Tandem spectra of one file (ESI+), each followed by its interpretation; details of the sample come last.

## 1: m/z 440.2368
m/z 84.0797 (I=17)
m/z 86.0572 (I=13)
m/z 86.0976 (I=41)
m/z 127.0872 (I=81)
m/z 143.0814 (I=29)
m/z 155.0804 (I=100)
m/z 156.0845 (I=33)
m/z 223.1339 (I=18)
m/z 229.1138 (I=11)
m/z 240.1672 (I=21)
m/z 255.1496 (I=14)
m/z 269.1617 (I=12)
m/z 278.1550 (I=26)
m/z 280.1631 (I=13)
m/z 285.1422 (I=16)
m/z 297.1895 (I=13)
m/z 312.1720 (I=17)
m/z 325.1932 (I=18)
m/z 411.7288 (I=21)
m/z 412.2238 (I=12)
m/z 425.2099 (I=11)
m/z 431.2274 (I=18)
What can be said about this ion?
Small ions: 127.0872 C6H11N2O+, 84.0797 C5H10N+. Commonly read as 84.0797 (lysine or pipecolate immonium), though other structures fit. Retention time: 1.6 min.

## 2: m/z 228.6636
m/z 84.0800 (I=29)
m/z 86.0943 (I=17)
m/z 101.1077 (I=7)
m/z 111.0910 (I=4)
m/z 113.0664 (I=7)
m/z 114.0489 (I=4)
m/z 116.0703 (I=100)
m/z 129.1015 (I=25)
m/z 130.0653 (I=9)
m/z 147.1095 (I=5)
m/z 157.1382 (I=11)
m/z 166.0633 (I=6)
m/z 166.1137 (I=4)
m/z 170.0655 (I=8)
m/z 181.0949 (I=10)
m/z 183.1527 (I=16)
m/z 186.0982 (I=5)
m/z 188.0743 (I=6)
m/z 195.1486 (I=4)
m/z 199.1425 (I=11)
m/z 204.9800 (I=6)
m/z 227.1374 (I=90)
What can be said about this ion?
Unassigned. Retention time: 1.7 min.

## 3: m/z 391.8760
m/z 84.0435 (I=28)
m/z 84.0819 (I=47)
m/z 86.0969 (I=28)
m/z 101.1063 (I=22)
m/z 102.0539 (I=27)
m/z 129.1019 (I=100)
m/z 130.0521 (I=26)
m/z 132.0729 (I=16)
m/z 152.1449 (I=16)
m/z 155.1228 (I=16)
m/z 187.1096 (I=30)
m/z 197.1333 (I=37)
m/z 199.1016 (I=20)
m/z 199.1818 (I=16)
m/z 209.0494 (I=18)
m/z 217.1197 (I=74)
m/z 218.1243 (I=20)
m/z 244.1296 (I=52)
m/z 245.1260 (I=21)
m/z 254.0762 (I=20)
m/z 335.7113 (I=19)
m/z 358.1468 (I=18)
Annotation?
Small ions: 102.0539 C4H8NO2+, 101.1063 C5H13N2+, 86.0969 C5H12N+. Commonly read as 86.0969 (leucine or isoleucine immonium), though other structures fit. Retention time: 1.6 min.

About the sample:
Study organism: Homo sapiens
Instrument: maXis
Preparation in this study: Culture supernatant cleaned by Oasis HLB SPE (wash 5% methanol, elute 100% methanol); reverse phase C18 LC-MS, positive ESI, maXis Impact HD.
Extract: SPE, 100% methanol elution
Method: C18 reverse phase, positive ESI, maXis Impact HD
Setting: aerobic
Strain: Enterococcus faecalis TX1322
Medium: brain heart infusion broth
Material: culture supernatant
Project: HMP cultures full set
Keywords: bacteria, cultures, gut
MassIVE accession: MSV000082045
